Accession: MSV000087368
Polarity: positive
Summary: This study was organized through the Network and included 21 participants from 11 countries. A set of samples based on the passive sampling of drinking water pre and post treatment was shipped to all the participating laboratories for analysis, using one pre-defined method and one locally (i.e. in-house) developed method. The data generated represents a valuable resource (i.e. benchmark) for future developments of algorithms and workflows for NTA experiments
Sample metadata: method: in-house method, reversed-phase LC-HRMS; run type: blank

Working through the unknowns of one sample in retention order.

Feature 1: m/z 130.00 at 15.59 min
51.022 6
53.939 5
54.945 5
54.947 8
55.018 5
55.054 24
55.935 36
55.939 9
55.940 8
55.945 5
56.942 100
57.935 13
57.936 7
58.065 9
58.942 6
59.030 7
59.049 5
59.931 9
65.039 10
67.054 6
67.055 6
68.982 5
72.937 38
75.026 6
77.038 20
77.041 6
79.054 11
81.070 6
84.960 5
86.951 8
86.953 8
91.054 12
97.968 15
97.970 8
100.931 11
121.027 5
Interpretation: Formula: undetermined. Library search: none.

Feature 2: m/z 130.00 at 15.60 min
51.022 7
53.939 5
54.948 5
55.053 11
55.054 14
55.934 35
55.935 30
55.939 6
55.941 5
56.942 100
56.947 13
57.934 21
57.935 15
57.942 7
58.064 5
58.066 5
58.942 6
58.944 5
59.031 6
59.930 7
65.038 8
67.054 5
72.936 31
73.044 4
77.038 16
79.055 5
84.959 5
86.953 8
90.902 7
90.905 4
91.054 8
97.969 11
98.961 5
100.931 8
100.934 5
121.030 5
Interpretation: Formula: undetermined. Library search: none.

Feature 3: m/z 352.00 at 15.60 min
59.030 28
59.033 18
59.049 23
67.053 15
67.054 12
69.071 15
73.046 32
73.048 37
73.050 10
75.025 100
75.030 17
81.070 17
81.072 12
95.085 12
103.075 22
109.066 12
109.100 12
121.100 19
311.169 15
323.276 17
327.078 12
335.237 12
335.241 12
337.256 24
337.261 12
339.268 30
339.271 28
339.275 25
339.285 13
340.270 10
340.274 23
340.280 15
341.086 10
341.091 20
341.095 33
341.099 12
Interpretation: Fragments with one fitting formula: 81.070 C6H9+, 67.054 C5H7+, 59.049 C3H7O+. Formula: undetermined. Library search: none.

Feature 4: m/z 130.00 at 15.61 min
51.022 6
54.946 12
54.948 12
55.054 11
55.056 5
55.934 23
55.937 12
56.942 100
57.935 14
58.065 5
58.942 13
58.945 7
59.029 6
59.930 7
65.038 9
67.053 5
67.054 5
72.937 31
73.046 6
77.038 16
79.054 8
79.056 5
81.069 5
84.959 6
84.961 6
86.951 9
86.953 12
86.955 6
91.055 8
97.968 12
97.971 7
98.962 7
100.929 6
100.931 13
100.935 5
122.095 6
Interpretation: Reads as inorganic or metal-containing ion. Estimated probability 0.65.

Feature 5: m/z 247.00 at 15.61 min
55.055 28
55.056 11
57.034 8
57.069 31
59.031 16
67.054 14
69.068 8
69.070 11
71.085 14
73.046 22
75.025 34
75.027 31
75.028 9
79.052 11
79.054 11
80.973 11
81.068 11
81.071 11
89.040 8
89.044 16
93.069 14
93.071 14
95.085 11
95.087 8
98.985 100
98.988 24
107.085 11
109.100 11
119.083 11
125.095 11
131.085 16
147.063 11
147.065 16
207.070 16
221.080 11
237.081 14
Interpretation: Fragments with one fitting formula: 79.054 C6H7+, 67.054 C5H7+, 57.034 C3H5O+. Formula: undetermined. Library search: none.

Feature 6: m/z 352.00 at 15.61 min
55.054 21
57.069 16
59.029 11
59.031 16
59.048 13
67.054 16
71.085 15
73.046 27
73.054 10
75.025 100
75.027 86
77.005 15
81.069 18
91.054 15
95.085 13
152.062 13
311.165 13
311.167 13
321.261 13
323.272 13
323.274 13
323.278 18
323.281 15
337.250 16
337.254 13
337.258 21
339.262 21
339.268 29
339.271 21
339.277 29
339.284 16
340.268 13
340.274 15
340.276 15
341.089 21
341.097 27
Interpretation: Fragments with one fitting formula: 91.054 C7H7+, 67.054 C5H7+, 57.069 C4H9+, 55.054 C4H7+. Formula: undetermined. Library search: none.

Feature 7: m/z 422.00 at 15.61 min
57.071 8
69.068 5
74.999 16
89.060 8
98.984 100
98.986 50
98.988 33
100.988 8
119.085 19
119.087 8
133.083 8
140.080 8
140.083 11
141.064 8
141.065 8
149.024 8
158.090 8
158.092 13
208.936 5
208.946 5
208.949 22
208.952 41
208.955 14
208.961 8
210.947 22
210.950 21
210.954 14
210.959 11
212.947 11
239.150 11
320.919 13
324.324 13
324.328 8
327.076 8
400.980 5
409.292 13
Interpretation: Reads as inorganic or metal-containing ion. A better scan would help confirm this. Estimated probability 0.78.

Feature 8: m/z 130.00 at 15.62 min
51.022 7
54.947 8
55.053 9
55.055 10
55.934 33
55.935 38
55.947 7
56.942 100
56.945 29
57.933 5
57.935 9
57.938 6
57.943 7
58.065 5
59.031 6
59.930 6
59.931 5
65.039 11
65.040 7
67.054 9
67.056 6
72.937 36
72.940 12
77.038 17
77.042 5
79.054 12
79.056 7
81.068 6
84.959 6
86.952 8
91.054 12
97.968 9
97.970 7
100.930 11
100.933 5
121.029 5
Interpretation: Formula: undetermined. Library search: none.

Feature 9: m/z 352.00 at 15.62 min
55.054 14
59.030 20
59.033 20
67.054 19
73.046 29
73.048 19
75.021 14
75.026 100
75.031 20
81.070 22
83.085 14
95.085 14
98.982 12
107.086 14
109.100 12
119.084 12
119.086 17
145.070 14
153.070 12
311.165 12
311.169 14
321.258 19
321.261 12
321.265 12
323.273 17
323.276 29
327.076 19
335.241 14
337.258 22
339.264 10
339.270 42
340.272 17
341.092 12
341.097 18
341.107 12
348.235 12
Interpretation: Fragments with one fitting formula: 119.086 C9H11+, 81.070 C6H9+, 55.054 C4H7+. Formula: undetermined. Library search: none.

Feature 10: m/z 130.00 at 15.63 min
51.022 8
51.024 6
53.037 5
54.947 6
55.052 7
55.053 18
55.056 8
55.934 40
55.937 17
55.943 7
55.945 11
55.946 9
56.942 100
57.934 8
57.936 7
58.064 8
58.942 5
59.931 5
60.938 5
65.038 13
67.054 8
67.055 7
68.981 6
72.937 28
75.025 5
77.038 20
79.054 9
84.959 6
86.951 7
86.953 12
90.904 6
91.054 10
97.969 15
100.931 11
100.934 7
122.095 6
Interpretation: Formula: undetermined. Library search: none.

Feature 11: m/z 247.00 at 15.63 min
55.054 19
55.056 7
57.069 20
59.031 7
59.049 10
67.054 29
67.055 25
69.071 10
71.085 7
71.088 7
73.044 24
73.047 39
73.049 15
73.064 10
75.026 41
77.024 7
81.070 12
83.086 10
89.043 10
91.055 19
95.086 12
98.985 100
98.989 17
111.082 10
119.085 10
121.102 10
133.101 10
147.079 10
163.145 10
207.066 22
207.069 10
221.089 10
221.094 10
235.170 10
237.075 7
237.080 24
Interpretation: Fragments with one fitting formula: 55.054 C4H7+. Formula: undetermined. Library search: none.

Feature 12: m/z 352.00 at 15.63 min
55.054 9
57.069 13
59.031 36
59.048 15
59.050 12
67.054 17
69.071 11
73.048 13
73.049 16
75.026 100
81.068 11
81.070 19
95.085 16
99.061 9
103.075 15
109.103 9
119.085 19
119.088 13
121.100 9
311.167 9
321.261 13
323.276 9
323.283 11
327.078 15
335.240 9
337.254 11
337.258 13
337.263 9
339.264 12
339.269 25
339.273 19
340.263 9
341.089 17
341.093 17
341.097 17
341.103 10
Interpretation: Fragments with one fitting formula: 81.070 C6H9+, 67.054 C5H7+, 57.069 C4H9+, 55.054 C4H7+. Formula: undetermined. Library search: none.

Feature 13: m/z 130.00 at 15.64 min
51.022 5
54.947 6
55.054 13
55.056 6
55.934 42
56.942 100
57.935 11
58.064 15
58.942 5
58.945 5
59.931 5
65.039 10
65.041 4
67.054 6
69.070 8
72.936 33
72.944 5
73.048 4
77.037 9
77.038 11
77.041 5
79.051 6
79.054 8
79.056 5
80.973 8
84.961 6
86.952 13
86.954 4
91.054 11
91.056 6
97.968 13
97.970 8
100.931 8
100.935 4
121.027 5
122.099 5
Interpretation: Formula: undetermined. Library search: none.

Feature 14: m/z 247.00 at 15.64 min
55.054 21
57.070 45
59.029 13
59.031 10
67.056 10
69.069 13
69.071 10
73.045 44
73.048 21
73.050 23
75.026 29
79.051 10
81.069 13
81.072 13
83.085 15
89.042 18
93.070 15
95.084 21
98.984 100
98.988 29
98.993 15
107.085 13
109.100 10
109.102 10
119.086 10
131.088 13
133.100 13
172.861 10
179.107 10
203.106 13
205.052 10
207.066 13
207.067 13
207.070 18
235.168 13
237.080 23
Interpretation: Fragments with one fitting formula: 55.054 C4H7+. Formula: undetermined. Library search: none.

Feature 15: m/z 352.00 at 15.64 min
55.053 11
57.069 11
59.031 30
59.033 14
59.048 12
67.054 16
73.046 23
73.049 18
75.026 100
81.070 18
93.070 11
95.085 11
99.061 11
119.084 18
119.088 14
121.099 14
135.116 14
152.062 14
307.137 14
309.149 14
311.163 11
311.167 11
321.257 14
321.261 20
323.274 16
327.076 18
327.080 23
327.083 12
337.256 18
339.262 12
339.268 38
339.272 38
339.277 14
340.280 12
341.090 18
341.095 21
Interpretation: Fragments with one fitting formula: 93.070 C7H9+, 81.070 C6H9+, 67.054 C5H7+, 57.069 C4H9+. Formula: undetermined. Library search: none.

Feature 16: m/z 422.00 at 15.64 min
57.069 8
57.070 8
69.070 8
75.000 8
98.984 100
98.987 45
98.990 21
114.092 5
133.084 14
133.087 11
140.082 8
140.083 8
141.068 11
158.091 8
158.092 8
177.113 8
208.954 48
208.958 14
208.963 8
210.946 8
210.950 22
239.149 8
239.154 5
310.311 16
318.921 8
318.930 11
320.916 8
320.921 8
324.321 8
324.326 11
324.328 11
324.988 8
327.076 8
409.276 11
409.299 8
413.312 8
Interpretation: Reads as inorganic or metal-containing ion. A better scan would help confirm this. Estimated probability 0.78.
